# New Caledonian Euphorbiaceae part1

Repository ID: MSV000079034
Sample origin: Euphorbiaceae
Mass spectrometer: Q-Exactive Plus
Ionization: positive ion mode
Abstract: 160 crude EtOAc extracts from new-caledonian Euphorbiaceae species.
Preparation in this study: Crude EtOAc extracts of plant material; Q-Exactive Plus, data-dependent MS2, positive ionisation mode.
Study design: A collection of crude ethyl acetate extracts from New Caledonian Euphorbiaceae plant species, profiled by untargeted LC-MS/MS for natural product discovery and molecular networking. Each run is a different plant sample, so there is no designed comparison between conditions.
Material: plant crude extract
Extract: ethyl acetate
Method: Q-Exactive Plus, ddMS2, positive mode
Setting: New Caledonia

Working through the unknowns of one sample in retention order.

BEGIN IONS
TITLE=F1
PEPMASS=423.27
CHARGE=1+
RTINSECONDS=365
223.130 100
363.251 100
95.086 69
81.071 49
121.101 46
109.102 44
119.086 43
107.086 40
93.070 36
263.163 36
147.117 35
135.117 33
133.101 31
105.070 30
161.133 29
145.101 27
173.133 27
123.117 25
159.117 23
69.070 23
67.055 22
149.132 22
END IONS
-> By mass alone: 173.133 C13H17+, 161.133 C12H17+, 159.117 C12H15+, 149.132 C11H17+, 145.101 C11H13+, 123.117 C9H15+, 119.086 C9H11+, 109.102 C8H13+, 107.086 C8H11+, 105.070 C8H9+, 95.086 C7H11+, 93.070 C7H9+, 81.071 C6H9+, 69.070 C5H9+, 67.055 C5H7+.

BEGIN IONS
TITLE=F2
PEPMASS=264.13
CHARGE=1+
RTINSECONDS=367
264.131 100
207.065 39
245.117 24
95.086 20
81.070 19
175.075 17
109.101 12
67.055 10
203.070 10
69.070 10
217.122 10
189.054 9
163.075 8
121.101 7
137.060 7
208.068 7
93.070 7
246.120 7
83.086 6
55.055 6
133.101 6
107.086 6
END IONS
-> By mass alone: 107.086 C8H11+, 55.055 C4H7+.

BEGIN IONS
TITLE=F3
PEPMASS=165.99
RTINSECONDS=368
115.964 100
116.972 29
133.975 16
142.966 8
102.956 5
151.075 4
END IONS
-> Reads as inorganic or metal-containing ion.

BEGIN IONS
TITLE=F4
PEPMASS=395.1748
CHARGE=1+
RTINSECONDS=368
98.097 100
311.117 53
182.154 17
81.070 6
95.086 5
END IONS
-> By mass alone: 98.097 C6H12N+, 95.086 C7H11+, 81.070 C6H9+.

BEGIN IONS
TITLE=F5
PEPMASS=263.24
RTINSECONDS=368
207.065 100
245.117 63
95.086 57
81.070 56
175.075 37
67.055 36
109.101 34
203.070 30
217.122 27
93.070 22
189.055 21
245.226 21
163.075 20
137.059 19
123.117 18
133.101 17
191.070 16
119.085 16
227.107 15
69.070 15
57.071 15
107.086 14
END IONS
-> By mass alone: 57.071 C4H9+.

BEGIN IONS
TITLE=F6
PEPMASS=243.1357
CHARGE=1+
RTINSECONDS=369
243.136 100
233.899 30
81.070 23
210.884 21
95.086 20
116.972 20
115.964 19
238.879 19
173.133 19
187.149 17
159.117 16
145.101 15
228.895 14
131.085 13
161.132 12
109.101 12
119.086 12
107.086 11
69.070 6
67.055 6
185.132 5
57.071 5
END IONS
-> By mass alone: 173.133 C13H17+, 161.132 C12H17+, 159.117 C12H15+, 145.101 C11H13+, 131.085 C10H11+, 119.086 C9H11+, 109.101 C8H13+, 107.086 C8H11+, 95.086 C7H11+, 81.070 C6H9+, 69.070 C5H9+, 67.055 C5H7+, 57.071 C4H9+.

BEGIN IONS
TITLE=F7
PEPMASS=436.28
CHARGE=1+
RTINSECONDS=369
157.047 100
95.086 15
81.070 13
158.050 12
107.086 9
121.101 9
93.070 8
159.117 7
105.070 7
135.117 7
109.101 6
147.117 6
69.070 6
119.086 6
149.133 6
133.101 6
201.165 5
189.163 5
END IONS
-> By mass alone: 159.117 C12H15+, 149.133 C11H17+, 119.086 C9H11+, 109.101 C8H13+, 107.086 C8H11+, 105.070 C8H9+, 95.086 C7H11+, 93.070 C7H9+, 81.070 C6H9+, 69.070 C5H9+.

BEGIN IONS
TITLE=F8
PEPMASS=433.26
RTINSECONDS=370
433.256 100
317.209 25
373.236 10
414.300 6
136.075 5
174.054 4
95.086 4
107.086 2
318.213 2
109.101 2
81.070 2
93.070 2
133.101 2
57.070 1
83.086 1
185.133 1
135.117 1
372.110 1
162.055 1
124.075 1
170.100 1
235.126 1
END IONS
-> By mass alone: 109.101 C8H13+, 107.086 C8H11+, 95.086 C7H11+, 93.070 C7H9+, 83.086 C6H11+, 81.070 C6H9+, 57.070 C4H9+.

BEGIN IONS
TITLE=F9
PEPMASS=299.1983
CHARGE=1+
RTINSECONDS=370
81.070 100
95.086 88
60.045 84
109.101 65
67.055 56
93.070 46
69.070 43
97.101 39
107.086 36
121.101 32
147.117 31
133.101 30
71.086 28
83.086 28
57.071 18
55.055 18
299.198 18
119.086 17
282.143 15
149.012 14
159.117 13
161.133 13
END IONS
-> By mass alone: 161.133 C12H17+, 159.117 C12H15+, 119.086 C9H11+, 109.101 C8H13+, 107.086 C8H11+, 97.101 C7H13+, 95.086 C7H11+, 93.070 C7H9+, 83.086 C6H11+, 81.070 C6H9+, 71.086 C5H11+, 69.070 C5H9+, 67.055 C5H7+, 60.045 C2H6NO+, 57.071 C4H9+, 55.055 C4H7+.

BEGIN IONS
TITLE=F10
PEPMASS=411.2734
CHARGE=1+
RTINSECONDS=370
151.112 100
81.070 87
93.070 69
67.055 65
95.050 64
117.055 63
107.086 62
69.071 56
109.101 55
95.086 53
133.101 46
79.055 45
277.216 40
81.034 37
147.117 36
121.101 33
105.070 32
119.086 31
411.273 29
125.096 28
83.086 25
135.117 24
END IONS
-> By mass alone: 119.086 C9H11+, 117.055 C5H9O3+, 109.101 C8H13+, 107.086 C8H11+, 105.070 C8H9+, 95.086 C7H11+, 95.050 C6H7O+, 93.070 C7H9+, 83.086 C6H11+, 81.070 C6H9+, 81.034 C5H5O+, 79.055 C6H7+, 69.071 C5H9+, 67.055 C5H7+.

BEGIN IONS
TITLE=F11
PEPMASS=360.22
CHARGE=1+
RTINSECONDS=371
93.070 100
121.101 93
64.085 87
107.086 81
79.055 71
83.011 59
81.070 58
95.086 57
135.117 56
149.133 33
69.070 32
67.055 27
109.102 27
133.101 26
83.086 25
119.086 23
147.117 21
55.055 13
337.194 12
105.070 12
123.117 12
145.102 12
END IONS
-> By mass alone: 149.133 C11H17+, 145.102 C11H13+, 123.117 C9H15+, 119.086 C9H11+, 109.102 C8H13+, 107.086 C8H11+, 105.070 C8H9+, 95.086 C7H11+, 93.070 C7H9+, 83.086 C6H11+, 81.070 C6H9+, 79.055 C6H7+, 69.070 C5H9+, 67.055 C5H7+, 55.055 C4H7+.

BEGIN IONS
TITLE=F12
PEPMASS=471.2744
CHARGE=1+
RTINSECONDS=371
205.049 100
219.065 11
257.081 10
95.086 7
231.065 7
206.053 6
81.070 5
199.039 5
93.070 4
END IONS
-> By mass alone: 95.086 C7H11+.

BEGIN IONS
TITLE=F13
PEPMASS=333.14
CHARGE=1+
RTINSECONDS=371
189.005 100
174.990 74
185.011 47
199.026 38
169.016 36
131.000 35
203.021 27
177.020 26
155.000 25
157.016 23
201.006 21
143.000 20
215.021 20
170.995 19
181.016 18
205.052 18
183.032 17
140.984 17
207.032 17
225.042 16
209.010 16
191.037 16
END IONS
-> Not annotated.

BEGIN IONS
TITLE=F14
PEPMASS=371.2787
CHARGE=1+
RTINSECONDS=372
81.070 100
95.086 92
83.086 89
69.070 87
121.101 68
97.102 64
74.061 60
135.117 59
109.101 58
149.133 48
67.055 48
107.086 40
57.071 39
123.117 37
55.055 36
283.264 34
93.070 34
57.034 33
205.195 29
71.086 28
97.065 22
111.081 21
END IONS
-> By mass alone: 149.133 C11H17+, 123.117 C9H15+, 109.101 C8H13+, 107.086 C8H11+, 97.102 C7H13+, 97.065 C6H9O+, 95.086 C7H11+, 93.070 C7H9+, 83.086 C6H11+, 81.070 C6H9+, 74.061 C3H8NO+, 71.086 C5H11+, 69.070 C5H9+, 67.055 C5H7+, 57.071 C4H9+, 57.034 C3H5O+, 55.055 C4H7+.

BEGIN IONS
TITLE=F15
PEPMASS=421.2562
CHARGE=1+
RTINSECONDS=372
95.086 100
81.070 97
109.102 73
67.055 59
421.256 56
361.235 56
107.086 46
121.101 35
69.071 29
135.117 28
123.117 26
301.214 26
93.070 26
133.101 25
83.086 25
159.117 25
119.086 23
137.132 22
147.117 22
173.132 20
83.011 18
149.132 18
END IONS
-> By mass alone: 173.132 C13H17+, 159.117 C12H15+, 149.132 C11H17+, 137.132 C10H17+, 123.117 C9H15+, 119.086 C9H11+, 109.102 C8H13+, 107.086 C8H11+, 95.086 C7H11+, 93.070 C7H9+, 83.086 C6H11+, 81.070 C6H9+, 69.071 C5H9+, 67.055 C5H7+.

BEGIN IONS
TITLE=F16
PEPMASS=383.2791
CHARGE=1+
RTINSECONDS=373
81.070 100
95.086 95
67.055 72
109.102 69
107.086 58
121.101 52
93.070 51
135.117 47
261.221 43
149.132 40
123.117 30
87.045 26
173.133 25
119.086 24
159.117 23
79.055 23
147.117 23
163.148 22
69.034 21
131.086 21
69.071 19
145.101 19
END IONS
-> By mass alone: 173.133 C13H17+, 163.148 C12H19+, 159.117 C12H15+, 149.132 C11H17+, 145.101 C11H13+, 131.086 C10H11+, 123.117 C9H15+, 119.086 C9H11+, 109.102 C8H13+, 107.086 C8H11+, 95.086 C7H11+, 93.070 C7H9+, 87.045 C4H7O2+, 81.070 C6H9+, 79.055 C6H7+, 69.071 C5H9+, 69.034 C4H5O+, 67.055 C5H7+.

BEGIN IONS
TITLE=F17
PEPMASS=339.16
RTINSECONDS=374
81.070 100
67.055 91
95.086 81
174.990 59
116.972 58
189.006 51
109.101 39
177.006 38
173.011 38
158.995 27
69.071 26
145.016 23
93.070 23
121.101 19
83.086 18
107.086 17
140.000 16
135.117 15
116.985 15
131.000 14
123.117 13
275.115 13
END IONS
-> By mass alone: 123.117 C9H15+, 109.101 C8H13+, 107.086 C8H11+, 95.086 C7H11+, 93.070 C7H9+, 83.086 C6H11+, 81.070 C6H9+, 69.071 C5H9+, 67.055 C5H7+.

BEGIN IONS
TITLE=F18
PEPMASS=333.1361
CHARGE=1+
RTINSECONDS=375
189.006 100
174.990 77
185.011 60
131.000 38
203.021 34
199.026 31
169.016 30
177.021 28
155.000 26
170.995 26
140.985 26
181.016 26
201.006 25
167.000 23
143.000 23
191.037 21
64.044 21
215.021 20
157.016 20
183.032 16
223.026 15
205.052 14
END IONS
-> Unknown.

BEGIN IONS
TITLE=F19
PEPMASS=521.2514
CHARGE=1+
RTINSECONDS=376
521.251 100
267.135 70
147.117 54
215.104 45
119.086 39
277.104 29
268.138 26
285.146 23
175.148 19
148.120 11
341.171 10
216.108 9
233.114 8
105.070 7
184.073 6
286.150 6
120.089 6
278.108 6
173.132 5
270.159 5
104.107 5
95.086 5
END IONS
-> By mass alone: 173.132 C13H17+, 119.086 C9H11+, 105.070 C8H9+, 104.107 C5H14NO+, 95.086 C7H11+.

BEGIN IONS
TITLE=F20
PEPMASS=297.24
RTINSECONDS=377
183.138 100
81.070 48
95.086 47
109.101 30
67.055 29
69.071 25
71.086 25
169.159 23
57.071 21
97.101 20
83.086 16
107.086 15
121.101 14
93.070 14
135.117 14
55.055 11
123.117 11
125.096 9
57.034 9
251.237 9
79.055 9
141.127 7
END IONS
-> By mass alone: 97.101 C7H13+, 95.086 C7H11+, 93.070 C7H9+, 83.086 C6H11+, 81.070 C6H9+, 79.055 C6H7+, 71.086 C5H11+, 69.071 C5H9+, 67.055 C5H7+, 57.071 C4H9+, 57.034 C3H5O+, 55.055 C4H7+.

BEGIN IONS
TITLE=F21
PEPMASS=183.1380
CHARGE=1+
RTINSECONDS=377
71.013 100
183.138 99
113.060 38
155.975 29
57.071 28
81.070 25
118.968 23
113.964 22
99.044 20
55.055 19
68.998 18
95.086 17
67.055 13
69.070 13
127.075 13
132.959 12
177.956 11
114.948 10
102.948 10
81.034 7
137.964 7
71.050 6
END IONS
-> By mass alone: 99.044 C5H7O2+, 95.086 C7H11+, 81.070 C6H9+, 81.034 C5H5O+, 71.050 C4H7O+, 71.013 C3H3O2+, 69.070 C5H9+, 67.055 C5H7+, 57.071 C4H9+, 55.055 C4H7+.

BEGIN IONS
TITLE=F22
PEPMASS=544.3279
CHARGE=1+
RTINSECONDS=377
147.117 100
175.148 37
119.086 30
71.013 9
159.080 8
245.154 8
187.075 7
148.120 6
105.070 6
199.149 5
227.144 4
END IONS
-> By mass alone: 119.086 C9H11+, 105.070 C8H9+, 71.013 C3H3O2+.
